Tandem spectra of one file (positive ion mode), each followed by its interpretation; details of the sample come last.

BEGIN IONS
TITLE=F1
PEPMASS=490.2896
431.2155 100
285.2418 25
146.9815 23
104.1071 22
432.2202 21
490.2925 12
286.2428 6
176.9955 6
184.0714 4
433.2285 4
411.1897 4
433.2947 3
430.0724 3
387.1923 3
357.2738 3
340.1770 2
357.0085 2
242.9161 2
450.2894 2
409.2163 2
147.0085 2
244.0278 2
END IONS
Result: A weak lead: LPC 14:0, C22H46NO7P, [M+Na]+. It comes off at 474 s.
Peak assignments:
104.1071 = C5H14NO+
146.9815 = C2H5NaO4P+
285.2418 = C17H33O3+
431.2155 = C19H37NaO7P+ (C3H9N lost)
433.2285 = C19H39NaO7P+ (C3H7N lost)
490.2925 = precursor

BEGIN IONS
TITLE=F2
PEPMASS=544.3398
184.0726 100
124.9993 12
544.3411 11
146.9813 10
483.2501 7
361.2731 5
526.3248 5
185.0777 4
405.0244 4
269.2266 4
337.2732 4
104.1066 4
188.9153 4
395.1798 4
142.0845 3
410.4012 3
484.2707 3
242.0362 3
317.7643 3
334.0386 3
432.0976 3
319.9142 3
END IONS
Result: C28H51NO7P+; most likely C28H50NO7P as [M+H]+. No structure assigned. Likely class: Glycerophospholipids. It comes off at 504 s.
Peak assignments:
124.9993 = C2H6O4P+
361.2731 = C23H37O3+
526.3248 = C28H49NO6P+ (H2O lost)
544.3411 = precursor

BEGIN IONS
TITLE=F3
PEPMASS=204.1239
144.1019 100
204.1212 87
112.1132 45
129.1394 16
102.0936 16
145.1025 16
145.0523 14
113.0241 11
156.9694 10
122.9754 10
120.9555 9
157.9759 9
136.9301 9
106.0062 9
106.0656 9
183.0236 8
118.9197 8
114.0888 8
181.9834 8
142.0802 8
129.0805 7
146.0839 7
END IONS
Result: Tentative composition C9H18NO4+. This scan alone may not settle the call. It comes off at 19 s.

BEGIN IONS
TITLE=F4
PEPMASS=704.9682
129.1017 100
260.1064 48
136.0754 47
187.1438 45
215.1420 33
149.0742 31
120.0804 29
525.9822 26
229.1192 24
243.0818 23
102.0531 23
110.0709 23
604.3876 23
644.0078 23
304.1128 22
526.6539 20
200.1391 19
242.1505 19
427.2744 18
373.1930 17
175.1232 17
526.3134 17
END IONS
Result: Small ions: 120.0804 C8H10N+. Possible markers: 120.0804 (phenylalanine immonium). No confident formula. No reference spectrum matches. It comes off at 336 s.

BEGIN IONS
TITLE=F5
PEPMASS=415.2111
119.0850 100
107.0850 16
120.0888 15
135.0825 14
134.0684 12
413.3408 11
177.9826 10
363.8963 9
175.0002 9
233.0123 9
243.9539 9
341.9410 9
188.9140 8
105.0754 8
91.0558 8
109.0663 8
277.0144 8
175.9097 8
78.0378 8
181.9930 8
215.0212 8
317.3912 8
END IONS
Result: C24H31O6+; most likely C24H30O6 as [M+H]+. No structure assigned. It comes off at 467 s.
Peak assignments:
107.0850 = C8H11+
119.0850 = C9H11+

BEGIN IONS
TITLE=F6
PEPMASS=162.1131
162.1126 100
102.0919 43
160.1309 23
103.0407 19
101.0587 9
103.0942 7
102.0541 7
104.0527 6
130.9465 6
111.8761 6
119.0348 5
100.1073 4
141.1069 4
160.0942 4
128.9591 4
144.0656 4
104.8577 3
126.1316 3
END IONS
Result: Tentative composition C7H16NO3+. It comes off at 18 s.

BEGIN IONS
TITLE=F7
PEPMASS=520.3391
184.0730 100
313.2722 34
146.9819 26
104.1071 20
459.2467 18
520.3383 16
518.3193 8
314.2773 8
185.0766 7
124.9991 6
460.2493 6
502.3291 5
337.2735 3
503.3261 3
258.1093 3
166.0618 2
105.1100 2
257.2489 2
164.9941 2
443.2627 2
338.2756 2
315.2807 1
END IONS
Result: A weak lead: LPC 18:2, C26H50NO7P, [M+H]+. It comes off at 512 s.
Peak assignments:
104.1071 = C5H14NO+
124.9991 = C2H6O4P+
313.2722 = C19H37O3+
502.3291 = C26H49NO6P+ (H2O lost)
520.3383 = precursor

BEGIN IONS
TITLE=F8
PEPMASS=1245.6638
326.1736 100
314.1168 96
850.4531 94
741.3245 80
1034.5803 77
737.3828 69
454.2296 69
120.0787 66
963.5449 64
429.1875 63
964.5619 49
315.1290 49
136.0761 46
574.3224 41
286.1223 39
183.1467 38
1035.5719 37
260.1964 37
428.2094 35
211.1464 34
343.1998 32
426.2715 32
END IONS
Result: Small ions: 136.0761 C8H10NO+. Possible markers: 136.0761 (tyrosine immonium). No confident formula. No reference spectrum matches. It comes off at 459 s.

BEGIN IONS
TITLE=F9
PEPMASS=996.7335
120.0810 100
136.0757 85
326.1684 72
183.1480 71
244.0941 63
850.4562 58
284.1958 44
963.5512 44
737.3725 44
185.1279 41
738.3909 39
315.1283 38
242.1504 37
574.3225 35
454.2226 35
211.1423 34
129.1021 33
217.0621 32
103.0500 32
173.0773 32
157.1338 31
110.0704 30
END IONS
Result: Small ions: 120.0810 C8H10N+. Possible markers: 120.0810 (phenylalanine immonium). No confident formula. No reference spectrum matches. It comes off at 466 s.

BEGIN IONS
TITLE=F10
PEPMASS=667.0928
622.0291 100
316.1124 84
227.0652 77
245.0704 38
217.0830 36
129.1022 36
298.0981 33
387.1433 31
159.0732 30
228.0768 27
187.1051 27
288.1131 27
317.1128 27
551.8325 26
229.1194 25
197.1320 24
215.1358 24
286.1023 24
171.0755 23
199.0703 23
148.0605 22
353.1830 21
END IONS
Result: No confident formula. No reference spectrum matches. It comes off at 220 s.

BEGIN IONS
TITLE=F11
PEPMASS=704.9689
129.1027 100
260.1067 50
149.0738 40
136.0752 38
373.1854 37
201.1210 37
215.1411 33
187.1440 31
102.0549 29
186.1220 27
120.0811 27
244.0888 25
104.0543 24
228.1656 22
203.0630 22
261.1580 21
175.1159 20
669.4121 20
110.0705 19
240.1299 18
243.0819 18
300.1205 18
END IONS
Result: Small ions: 129.1027 C6H13N2O+, 120.0811 C8H10N+, 102.0549 C4H8NO2+. Possible markers: 120.0811 (phenylalanine immonium). No confident formula. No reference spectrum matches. It comes off at 333 s.

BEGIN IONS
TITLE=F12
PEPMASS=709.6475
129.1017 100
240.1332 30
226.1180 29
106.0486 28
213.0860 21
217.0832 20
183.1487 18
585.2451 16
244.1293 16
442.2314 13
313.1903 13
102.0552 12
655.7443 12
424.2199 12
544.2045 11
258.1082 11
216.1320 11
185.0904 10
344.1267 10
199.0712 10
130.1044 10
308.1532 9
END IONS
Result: Small ions: 106.0486 C3H8NO3+, 102.0552 C4H8NO2+. No confident formula. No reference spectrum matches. It comes off at 223 s.

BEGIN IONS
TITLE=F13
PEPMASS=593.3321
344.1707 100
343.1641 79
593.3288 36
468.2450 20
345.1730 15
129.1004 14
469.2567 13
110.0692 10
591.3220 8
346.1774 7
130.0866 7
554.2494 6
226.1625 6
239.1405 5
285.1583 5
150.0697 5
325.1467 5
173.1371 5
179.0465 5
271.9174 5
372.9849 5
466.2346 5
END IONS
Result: Tentative composition C33H45N4O6+. Likely class: Tetrapyrroles and derivatives. It comes off at 312 s.
Ranked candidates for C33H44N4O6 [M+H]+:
Urobilinogen, CCC1=C(C)C(Cc2[nH]c(Cc3[nH]c(CC4NC(=O)C(C)=C4CC)c(C)c3CCC(=O)O)c(CCC(=O)O)c2C)NC1=O, p=47%
none of these, p=53%
Peak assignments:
130.0866 = C6H12NO2+
285.1583 = C17H21N2O2+
343.1641 = C19H23N2O4+
468.2450 = C26H34N3O5+
469.2567 = C28H37O6+

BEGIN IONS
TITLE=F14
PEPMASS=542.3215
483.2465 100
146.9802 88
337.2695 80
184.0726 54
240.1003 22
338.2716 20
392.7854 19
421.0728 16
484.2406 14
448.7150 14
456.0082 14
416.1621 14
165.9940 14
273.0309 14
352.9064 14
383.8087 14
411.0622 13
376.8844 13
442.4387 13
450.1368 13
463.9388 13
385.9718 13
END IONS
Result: Likely the lipid LPC 20:5 (C28H48NO7P, [M+H]+). It comes off at 501 s.

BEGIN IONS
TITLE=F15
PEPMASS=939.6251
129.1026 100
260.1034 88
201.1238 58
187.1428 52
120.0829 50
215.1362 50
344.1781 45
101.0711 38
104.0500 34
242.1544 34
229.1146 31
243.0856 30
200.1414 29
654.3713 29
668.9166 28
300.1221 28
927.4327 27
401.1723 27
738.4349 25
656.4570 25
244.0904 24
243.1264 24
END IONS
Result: Small ions: 129.1026 C6H13N2O+, 104.0500 C7H6N+, 101.0711 C4H9N2O+. No confident formula. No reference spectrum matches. It comes off at 327 s.

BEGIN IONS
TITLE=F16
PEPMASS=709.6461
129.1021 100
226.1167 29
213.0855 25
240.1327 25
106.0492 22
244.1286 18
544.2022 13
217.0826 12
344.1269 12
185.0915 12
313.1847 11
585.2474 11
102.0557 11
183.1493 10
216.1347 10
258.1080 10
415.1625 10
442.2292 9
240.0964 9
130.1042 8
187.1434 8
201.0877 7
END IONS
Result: Small ions: 106.0492 C3H8NO3+, 102.0557 C4H8NO2+. No confident formula. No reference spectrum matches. It comes off at 227 s.

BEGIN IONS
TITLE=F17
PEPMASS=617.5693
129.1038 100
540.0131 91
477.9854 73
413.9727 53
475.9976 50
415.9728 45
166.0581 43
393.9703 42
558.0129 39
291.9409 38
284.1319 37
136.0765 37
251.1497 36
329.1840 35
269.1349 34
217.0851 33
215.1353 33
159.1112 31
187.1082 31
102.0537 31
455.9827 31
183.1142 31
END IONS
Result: Small ions: 136.0765 C8H10NO+, 102.0537 C4H8NO2+. Possible markers: 136.0765 (tyrosine immonium). No confident formula. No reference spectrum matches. It comes off at 296 s.

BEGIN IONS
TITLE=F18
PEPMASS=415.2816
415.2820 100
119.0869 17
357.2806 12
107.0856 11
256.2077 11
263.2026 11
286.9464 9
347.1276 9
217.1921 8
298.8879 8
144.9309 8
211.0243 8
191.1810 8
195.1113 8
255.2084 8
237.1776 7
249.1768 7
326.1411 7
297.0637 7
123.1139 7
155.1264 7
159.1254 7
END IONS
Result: Tentative composition C24H40NaO4+. It comes off at 476 s.

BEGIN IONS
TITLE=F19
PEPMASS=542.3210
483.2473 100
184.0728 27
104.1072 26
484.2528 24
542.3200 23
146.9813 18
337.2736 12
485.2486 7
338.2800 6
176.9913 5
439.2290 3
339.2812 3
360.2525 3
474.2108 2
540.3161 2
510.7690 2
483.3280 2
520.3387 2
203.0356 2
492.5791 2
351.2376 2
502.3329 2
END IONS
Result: C26H50NNaO7P+; most likely C26H50NO7P as [M+Na]+. No structure assigned. Likely class: Glycerophospholipids. It comes off at 507 s.
Peak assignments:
104.1072 = C5H14NO+
146.9813 = C2H5NaO4P+
176.9913 = C3H7NaO5P+
337.2736 = C21H37O3+
483.2473 = C23H41NaO7P+ (C3H9N lost)

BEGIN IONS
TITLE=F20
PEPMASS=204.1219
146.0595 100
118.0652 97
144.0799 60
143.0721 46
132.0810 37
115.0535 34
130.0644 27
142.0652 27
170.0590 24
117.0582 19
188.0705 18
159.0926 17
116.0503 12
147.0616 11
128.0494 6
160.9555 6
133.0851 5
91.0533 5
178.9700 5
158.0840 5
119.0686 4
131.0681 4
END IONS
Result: Tentative composition C9H18NO4+. This spectrum alone may not be enough to confirm it. Some main peaks are unassigned, so the spectrum may be mixed. It comes off at 55 s.

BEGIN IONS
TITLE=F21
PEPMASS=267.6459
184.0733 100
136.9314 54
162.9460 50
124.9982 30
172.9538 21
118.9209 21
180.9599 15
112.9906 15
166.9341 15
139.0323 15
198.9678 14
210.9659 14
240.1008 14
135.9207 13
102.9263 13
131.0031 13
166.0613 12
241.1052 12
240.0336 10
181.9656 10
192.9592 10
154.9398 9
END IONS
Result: Reads as inorganic or metal-containing ion. This scan alone may not settle the call. It comes off at 512 s.

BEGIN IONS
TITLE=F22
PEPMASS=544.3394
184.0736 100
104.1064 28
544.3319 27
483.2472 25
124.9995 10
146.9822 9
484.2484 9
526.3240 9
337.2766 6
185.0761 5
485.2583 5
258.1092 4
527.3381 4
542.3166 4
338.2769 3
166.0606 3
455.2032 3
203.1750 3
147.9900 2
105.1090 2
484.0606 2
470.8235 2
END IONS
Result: C28H51NO7P+; most likely C28H50NO7P as [M+H]+. No structure assigned. This scan alone may not settle the call. It comes off at 513 s.
Peak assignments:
104.1064 = C5H14NO+
124.9995 = C2H6O4P+
258.1092 = C8H21NO6P+
526.3240 = C28H49NO6P+ (H2O lost)

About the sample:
Sample origin: Mus musculus
Mass spectrometer: maXis
Preparation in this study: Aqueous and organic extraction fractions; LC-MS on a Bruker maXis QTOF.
Extract: aqueous
Dataset: Mouse dataset
Keywords: Mouse
Accession: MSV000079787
